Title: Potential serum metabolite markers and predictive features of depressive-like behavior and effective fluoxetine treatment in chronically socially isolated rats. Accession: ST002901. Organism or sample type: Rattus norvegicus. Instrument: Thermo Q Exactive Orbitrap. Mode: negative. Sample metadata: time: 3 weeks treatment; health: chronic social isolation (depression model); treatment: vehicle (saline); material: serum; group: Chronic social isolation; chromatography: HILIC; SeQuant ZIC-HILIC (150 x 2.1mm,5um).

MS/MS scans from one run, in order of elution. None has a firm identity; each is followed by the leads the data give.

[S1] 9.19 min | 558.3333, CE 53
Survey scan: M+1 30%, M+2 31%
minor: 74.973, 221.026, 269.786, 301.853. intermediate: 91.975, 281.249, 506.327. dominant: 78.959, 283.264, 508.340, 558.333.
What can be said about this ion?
Tentatively the lipid LPC 18:0 (C26H54NO7P, [M+Cl]-).

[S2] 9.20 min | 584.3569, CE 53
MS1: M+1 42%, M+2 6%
minor: 140.905, 341.192, 424.831, 480.311 [C23H47NO7P-]. intermediate: 78.959 [O3P-], 91.976, 255.233 [C16H31O2-]. dominant: 89.025 [C3H5O3-], 584.355 [C27H55NO10P- (precursor)].
Best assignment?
Tentative composition C27H55NO10P-. Another ion of the same compound would help confirm this. (p = 0.60)

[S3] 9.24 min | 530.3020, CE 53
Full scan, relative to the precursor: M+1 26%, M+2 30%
minor: 152.997, 168.044, 224.071, 256.237, 257.239, 482.320. dominant: 78.959, 255.233 [C16H31O2-], 480.310.
What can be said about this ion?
Likely the lipid LPC 16:0 (C24H50NO7P, [M+Cl]-). (p = 0.83)

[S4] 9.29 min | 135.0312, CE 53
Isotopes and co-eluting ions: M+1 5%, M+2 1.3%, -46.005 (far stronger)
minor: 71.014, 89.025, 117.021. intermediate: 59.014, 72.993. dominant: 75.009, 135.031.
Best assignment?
No formula scored well. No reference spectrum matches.

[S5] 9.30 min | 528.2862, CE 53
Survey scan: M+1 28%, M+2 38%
minor: 71.973, 152.997, 168.044, 224.070, 243.223, 253.245, 264.153, 328.995, 338.206. dominant: 78.959, 253.218 [C16H29O2-], 478.294, 528.285 [C24H48ClNO7P- (precursor)].
Identity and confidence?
Tentatively the lipid LPC 16:1 (C24H48NO7P, [M+Cl]-). (p = 0.65)

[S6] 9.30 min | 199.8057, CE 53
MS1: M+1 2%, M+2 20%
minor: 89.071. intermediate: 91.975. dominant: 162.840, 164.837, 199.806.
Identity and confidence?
Likely inorganic or metal-containing ion. This scan alone may not settle the call. (p = 0.78)

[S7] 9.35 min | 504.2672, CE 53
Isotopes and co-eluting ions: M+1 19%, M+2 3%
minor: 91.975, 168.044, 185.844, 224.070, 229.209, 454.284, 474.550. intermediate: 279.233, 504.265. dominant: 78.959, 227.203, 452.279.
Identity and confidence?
Likely the lipid LPC 14:0 (C22H46NO7P, [M+Cl]-). What was isolated is the M+2 isotope of that ion. (p = 0.85)

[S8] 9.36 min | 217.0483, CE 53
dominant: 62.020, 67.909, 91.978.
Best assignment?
Tentative composition C6H14ClO6-. This scan alone may not settle the call. Much of the strong signal is not assigned to this ion. The spectrum may be mixed.

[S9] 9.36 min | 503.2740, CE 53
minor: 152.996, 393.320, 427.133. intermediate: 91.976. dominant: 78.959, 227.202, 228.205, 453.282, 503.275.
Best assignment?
Tentative composition C22H46ClNO7P-. What was isolated is the M+1 isotope of that ion.

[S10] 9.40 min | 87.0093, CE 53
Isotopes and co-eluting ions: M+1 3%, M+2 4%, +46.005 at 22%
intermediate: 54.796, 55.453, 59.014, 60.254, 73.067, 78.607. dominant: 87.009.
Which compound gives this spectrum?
C3H3O3-; most likely C3H4O3 as [M-H]-. No structure assigned.

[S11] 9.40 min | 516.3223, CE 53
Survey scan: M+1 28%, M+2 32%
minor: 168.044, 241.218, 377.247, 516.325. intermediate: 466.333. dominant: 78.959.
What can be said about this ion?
Candidate ion formulas, none certain: C23H52NO7P2- 0.40; C24H52ClNO6P- 0.14. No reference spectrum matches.

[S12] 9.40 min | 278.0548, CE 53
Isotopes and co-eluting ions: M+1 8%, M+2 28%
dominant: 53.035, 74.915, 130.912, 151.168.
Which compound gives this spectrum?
Tentative composition C8H13N3O6P-. Much of the strong signal is not assigned to this ion.

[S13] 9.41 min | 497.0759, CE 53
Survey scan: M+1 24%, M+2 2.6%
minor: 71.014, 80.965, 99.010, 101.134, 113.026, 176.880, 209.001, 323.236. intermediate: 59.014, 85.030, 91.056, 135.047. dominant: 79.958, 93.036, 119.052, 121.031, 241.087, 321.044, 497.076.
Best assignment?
No formula scored well. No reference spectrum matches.

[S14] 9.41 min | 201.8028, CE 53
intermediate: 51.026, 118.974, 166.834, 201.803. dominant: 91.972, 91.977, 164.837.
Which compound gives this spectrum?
Likely inorganic or metal-containing ion. (p = 0.80)

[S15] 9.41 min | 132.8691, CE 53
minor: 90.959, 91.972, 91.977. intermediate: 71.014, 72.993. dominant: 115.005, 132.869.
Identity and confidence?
No formula scored well. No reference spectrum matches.

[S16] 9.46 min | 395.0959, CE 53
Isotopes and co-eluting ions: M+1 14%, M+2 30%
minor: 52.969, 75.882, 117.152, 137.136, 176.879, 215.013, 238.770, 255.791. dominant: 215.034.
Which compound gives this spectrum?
Mass differences fit C6H12O6 to 215.034. Candidate ion formulas, none certain: C11H24O13P- 0.29; C12H24ClO12- 0.18. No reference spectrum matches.

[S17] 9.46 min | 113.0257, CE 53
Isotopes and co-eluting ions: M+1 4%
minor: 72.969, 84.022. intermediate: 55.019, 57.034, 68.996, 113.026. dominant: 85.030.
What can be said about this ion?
No formula scored well. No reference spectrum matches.

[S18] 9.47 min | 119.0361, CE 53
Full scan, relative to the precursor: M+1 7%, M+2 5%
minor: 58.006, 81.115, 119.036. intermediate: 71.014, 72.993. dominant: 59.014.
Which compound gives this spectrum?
Tentative composition C5H3N4-. Another ion of the same compound would help confirm this. Much of the strong signal is not assigned to this ion.

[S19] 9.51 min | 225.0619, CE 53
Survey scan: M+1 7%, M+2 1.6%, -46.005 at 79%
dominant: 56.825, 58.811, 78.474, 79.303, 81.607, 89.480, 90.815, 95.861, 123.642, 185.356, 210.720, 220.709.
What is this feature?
Tentative composition C8H9N4O4-. Another ion of the same compound would help confirm this. Much of the strong signal is not assigned to this ion.
